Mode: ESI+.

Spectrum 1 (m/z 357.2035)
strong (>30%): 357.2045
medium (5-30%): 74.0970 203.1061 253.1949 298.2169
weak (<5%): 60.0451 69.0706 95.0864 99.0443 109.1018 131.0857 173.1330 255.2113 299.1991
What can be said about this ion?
Likely formula C20H30O4 ([M+Na]+, ion C20H30NaO4+). This scan alone may not settle the call. Eluted at 456 s.
Peak formulas, by exact mass: 69.0706 C5H9+; 95.0864 C7H11+; 99.0443 C5H7O2+; 109.1018 C8H13+; 131.0857 C10H11+; 173.1330 C13H17+; 203.1061 C13H15O2+; 253.1949 C19H25+; 255.2113 C19H27+; 299.1991 C18H28NaO2+; 357.2045 precursor

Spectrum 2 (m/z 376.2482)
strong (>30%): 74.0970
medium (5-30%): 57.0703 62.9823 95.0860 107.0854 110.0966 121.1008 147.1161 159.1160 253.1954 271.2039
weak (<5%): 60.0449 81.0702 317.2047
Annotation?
Tentative composition C22H34NO4+. Eluted at 451 s.
Peak formulas, by exact mass: 57.0703 C4H9+; 60.0449 C2H6NO+; 74.0970 C4H12N+; 81.0702 C6H9+; 95.0860 C7H11+; 107.0854 C8H11+; 110.0966 C7H12N+; 147.1161 C11H15+; 159.1160 C12H15+; 253.1954 C19H25+

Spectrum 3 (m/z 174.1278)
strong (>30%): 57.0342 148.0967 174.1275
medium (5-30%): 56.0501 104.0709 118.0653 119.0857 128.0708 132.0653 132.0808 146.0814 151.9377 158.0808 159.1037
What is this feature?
Tentative composition C12H16N+. Eluted at 458 s.

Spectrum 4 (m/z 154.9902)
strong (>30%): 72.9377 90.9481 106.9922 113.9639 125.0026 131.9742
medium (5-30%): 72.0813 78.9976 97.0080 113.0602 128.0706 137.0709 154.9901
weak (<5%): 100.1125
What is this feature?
Probably not a sample metabolite as such: iron adduct ion, FeC4H7N2O+. Eluted at 442 s.

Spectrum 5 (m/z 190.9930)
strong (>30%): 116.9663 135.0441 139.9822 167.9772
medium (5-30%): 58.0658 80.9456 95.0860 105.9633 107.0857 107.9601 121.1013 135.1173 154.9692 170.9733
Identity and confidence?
Likely inorganic or metal-containing ion. Eluted at 458 s.

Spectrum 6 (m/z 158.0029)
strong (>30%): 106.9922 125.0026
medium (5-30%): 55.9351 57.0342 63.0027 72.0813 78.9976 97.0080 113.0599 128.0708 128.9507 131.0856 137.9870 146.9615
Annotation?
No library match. No formula scored well. Eluted at 452 s.

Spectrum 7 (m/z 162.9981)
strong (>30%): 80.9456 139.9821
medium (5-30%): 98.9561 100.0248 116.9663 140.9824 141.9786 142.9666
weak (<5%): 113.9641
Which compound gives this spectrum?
Likely inorganic or metal-containing ion. Eluted at 451 s.

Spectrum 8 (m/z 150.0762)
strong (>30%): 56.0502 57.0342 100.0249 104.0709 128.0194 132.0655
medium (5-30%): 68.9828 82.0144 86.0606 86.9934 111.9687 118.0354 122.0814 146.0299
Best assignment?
Likely formula C5H11NO4 ([M+H]+, ion C5H12NO4+). Some main peaks are unassigned, so the spectrum may be mixed. Eluted at 459 s.

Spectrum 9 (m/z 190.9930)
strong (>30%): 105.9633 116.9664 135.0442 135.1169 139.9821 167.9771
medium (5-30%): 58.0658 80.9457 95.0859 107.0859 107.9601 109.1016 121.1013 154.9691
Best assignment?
Likely inorganic or metal-containing ion. Eluted at 447 s.

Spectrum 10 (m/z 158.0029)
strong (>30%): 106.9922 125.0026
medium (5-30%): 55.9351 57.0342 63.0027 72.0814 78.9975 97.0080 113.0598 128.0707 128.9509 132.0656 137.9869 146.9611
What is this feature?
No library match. No formula scored well. Eluted at 457 s.

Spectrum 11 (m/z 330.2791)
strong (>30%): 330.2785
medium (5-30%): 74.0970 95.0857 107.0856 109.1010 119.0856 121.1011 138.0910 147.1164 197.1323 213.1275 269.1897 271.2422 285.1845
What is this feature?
Tentative composition C22H36NO+. Eluted at 443 s.
Possible structures (probability): CC(C=CC1=C(C)CCCC1(C)C)=CC=CC(C)CC=NCCO as [M+H]+ 7%; CC12CCC(=O)C=C1CCC1C2CCC2(C)C1CCC2[N+](C)(C)C as [M]+ 6%; CC(C=CC1=C(C)CCCC1(C)C)=CC=CC(C)C=CNCCO as [M+H]+ 4%; other 83%
Peak formulas, by exact mass: 74.0970 C4H12N+; 95.0857 C7H11+; 107.0856 C8H11+; 109.1010 C8H13+; 119.0856 C9H11+; 138.0910 C8H12NO+; 147.1164 C11H15+; 271.2422 C20H31+; 330.2785 precursor

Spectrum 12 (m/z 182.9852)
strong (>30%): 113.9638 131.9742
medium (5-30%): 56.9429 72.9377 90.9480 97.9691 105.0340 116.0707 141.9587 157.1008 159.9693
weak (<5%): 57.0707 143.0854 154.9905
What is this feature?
Likely inorganic or metal-containing ion. Eluted at 443 s.

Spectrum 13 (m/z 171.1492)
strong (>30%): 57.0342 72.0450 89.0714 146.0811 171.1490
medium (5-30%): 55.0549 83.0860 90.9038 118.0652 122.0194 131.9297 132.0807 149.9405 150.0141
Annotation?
Likely formula C9H18N2O ([M+H]+, ion C9H19N2O+). Eluted at 454 s.
Peak formulas, by exact mass: 55.0549 C4H7+; 57.0342 C3H5O+; 72.0450 C3H6NO+; 83.0860 C6H11+; 89.0714 C3H9N2O+; 171.1490 precursor

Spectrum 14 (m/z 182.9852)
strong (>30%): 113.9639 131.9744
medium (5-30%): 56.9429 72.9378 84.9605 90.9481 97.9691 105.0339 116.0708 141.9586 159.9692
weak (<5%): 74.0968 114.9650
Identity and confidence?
Likely inorganic or metal-containing ion. Eluted at 455 s.

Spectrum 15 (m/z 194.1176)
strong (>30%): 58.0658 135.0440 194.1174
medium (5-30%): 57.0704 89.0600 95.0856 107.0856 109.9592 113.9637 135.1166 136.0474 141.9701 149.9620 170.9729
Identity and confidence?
Likely formula C11H15NO2 ([M+H]+, ion C11H16NO2+). Eluted at 455 s.
Peak formulas, by exact mass: 57.0704 C4H9+; 58.0658 C3H8N+; 95.0856 C7H11+; 107.0856 C8H11+; 135.0440 C8H7O2+; 135.1166 C10H15+; 194.1174 precursor

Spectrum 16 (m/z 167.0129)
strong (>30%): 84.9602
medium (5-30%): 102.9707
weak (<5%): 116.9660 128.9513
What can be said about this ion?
Likely inorganic or metal-containing ion. Eluted at 454 s.

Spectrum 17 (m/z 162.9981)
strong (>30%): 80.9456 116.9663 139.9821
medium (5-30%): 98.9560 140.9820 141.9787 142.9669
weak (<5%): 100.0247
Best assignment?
Likely inorganic or metal-containing ion. Eluted at 446 s.

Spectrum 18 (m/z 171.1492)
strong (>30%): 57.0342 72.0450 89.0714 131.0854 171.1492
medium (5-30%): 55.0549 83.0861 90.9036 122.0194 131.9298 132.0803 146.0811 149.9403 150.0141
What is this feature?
Likely formula C9H18N2O ([M+H]+, ion C9H19N2O+). Eluted at 459 s.
Peak formulas, by exact mass: 55.0549 C4H7+; 57.0342 C3H5O+; 72.0450 C3H6NO+; 83.0861 C6H11+; 89.0714 C3H9N2O+; 171.1492 precursor

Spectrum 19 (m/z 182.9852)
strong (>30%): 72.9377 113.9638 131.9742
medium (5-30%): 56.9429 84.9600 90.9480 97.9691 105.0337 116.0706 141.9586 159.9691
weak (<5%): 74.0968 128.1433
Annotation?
Likely inorganic or metal-containing ion. Eluted at 449 s.

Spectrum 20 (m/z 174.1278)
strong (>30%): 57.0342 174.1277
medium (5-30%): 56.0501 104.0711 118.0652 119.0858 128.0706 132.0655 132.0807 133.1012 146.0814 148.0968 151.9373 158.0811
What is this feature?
Tentative composition C12H16N+. Eluted at 452 s.

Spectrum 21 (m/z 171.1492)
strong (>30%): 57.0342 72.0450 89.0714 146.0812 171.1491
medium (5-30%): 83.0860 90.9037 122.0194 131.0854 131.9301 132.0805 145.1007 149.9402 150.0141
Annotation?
Likely formula C9H18N2O ([M+H]+, ion C9H19N2O+). Eluted at 443 s.
Peak formulas, by exact mass: 57.0342 C3H5O+; 72.0450 C3H6NO+; 83.0860 C6H11+; 89.0714 C3H9N2O+; 171.1491 precursor

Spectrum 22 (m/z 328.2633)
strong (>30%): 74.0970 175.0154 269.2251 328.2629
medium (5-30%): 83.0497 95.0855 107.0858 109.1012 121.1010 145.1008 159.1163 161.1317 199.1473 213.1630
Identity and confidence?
The ion is C22H34NO+. This ion alone may not settle the call. Eluted at 460 s.
Peak formulas, by exact mass: 74.0970 C4H12N+; 83.0497 C5H7O+; 95.0855 C7H11+; 107.0858 C8H11+; 109.1012 C8H13+; 145.1008 C11H13+; 159.1163 C12H15+; 161.1317 C12H17+; 328.2629 precursor

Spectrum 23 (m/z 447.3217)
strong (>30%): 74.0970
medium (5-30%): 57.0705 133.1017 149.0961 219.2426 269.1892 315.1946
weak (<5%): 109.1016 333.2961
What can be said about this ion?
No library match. No formula scored well. Low-mass fragments fit 149.0961 C10H13O+. Eluted at 448 s.

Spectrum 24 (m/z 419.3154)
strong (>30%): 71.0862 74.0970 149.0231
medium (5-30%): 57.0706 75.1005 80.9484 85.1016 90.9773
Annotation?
The ion is C26H43O4+. Eluted at 459 s.
Peak formulas, by exact mass: 57.0706 C4H9+; 71.0862 C5H11+; 85.1016 C6H13+; 149.0231 C8H5O3+

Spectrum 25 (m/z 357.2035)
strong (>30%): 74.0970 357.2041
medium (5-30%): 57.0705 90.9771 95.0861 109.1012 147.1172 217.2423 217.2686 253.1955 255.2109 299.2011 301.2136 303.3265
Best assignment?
The ion is C20H30NaO4+. This scan alone may not settle the call. Eluted at 450 s.

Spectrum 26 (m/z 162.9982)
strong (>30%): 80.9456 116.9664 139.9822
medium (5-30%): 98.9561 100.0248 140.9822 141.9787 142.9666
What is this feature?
Likely inorganic or metal-containing ion. Eluted at 457 s.

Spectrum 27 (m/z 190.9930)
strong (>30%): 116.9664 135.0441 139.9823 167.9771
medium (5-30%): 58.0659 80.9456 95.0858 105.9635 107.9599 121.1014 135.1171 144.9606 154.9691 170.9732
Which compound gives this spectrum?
Likely inorganic or metal-containing ion. Eluted at 441 s.

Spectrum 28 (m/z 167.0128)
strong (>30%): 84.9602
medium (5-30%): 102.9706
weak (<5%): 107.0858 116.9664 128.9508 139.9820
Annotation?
Likely inorganic or metal-containing ion. Eluted at 448 s.

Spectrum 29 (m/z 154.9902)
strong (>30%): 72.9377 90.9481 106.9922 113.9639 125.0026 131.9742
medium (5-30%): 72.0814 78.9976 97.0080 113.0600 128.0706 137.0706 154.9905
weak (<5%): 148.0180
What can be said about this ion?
Probably not a sample metabolite as such: iron adduct ion, FeC4H7N2O+. Eluted at 449 s.

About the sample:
Source given for the study: environmental samples
Mass spectrometer: Q Exactive HF
Preparation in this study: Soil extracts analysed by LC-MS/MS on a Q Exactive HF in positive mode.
Setting: forest
Material: forest soil
Method: positive mode LC-MS/MS, Q Exactive HF
Data set: Tuebingen Forest Soil Meta-Metabolome
Accession: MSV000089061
